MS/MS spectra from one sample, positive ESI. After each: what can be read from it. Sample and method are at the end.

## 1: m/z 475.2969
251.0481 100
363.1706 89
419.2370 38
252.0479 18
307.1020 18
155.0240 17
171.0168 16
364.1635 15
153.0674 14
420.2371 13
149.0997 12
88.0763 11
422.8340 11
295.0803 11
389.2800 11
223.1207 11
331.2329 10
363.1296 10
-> Ion formula probably C28H44O4P+. tR 6.8 min.

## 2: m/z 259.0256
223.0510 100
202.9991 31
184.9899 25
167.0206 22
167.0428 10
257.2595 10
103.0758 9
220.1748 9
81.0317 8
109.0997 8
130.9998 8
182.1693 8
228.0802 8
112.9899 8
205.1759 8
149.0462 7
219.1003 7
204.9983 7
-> Candidate ion formulas, none certain: C13H8ClN2O2+ (49% of fragment height). tR 1.4 min.

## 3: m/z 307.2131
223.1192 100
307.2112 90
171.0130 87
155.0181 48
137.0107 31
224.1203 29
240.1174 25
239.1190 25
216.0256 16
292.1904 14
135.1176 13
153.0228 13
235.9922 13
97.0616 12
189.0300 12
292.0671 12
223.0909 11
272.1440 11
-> No confident match or formula. tR 1.7 min.

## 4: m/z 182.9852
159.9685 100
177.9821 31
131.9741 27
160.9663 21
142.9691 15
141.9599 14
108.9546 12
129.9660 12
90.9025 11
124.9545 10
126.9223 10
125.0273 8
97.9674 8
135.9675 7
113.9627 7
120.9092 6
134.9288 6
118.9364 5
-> Reads as inorganic or metal-containing ion. tR 4.0 min.

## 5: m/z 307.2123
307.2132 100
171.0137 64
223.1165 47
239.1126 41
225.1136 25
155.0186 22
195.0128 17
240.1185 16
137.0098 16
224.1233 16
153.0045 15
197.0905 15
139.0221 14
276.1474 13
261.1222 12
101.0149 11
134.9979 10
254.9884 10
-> No confident match or formula. tR 2.3 min.

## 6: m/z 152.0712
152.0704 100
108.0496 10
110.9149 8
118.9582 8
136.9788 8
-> Ion formula probably C8H10NO2+. tR 8.4 min.

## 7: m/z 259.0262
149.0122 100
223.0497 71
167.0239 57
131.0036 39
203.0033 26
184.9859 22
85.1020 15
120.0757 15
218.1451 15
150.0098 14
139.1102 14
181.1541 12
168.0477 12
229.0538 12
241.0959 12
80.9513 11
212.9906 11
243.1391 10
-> Reads as metal adduct ion. tR 2.6 min.

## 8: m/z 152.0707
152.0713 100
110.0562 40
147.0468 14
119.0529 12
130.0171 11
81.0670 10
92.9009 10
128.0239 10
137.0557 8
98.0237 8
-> Likely formula C8H9NO2 ([M+H]+, ion C8H10NO2+). tR 4.0 min.

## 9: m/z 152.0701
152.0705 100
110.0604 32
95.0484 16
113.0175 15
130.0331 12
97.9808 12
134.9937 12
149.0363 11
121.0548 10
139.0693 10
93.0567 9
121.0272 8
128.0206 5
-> Likely formula C8H9NO2 ([M+H]+, ion C8H10NO2+). tR 0.6 min.

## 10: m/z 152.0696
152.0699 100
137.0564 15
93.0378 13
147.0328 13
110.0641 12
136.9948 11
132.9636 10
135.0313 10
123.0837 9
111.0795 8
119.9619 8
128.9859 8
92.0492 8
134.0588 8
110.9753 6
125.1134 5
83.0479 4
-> Ion formula probably C8H10NO2+. A better scan would help confirm this. tR 3.2 min.

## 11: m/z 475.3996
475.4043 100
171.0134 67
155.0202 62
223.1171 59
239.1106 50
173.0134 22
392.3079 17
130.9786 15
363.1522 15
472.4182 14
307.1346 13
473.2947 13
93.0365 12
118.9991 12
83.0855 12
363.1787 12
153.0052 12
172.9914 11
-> No confident match or formula. tR 7.3 min.

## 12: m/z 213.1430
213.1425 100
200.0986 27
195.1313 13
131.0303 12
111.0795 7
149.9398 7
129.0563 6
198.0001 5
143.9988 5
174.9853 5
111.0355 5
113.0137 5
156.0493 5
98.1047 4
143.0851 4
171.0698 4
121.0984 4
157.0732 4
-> Mass differences fit H2O to 195.1313. tR 2.6 min.

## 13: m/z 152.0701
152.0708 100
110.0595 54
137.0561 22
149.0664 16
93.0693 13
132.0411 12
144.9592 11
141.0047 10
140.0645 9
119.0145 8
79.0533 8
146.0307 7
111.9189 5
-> Likely formula C8H9NO2 ([M+H]+, ion C8H10NO2+). tR 2.7 min.

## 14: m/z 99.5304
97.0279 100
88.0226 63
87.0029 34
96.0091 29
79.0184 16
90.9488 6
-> No confident match or formula. tR 1.7 min.

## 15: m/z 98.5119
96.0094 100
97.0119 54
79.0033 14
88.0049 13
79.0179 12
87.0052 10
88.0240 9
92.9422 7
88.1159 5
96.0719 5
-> Not annotated. tR 6.1 min.

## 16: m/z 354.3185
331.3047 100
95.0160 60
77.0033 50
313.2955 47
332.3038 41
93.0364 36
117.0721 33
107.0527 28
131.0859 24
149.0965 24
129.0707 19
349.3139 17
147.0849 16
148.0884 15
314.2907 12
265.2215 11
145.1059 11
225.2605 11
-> Unknown. tR 6.1 min.

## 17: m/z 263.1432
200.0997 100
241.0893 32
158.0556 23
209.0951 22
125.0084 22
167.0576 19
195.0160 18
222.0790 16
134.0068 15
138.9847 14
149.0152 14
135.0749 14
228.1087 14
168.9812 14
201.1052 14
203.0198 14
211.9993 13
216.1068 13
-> Unassigned. tR 3.0 min.

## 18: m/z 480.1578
223.0639 100
299.0624 64
225.0444 57
167.0535 33
297.0915 31
227.0244 30
283.0294 30
300.0717 28
210.0115 24
226.0425 21
269.0002 19
247.0055 17
301.0558 16 C16H8F3N2O+
190.9934 14
209.0301 14
356.0619 13
355.0658 12
226.0713 12
-> Ion formula probably C23H25F3N3O3S+. Another ion of the same compound would help confirm this. tR 5.9 min.

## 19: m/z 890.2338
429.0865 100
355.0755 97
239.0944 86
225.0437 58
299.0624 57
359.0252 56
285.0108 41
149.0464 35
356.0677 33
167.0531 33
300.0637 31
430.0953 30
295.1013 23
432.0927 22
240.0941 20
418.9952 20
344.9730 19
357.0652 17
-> Reads as siloxane background ion. tR 9.2 min.

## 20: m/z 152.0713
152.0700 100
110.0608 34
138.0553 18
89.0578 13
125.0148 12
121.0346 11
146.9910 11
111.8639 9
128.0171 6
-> Likely formula C8H9NO2 ([M+H]+, ion C8H10NO2+). tR 1.2 min.

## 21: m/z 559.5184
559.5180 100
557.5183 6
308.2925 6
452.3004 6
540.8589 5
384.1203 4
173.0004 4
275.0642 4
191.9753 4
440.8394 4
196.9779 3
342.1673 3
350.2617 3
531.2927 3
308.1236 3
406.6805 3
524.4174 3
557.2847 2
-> Ion formula probably C34H68N2NaO2+. Another ion of the same compound would help confirm this. tR 7.1 min.

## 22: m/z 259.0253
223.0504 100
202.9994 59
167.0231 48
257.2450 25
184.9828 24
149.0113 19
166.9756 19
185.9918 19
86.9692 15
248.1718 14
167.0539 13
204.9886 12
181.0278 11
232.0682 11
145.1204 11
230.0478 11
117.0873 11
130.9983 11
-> Candidate ion formulas, none certain: C13H8ClN2O2+ (41% of fragment height). tR 2.0 min.

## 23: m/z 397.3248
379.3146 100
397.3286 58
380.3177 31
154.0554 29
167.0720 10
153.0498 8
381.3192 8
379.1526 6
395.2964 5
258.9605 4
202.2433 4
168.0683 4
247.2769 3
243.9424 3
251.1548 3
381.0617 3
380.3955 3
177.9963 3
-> Mass differences fit H2O to 379.3146. Candidate ion formulas, none certain: C23H45N2OS+ (49% of fragment height). tR 4.5 min.

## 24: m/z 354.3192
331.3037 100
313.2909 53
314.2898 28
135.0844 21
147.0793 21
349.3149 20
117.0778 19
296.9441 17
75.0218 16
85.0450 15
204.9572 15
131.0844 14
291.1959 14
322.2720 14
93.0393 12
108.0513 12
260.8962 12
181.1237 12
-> Unknown. tR 4.5 min.

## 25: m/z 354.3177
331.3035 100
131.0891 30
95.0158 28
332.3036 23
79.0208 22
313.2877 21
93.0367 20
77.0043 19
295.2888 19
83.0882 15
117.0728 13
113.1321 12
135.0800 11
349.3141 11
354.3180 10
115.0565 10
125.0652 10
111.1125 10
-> Not annotated. tR 5.7 min.

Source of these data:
MS platform: maXis 4G
This injection: run type: blank
Dataset: AMG Bloom Attack
MassIVE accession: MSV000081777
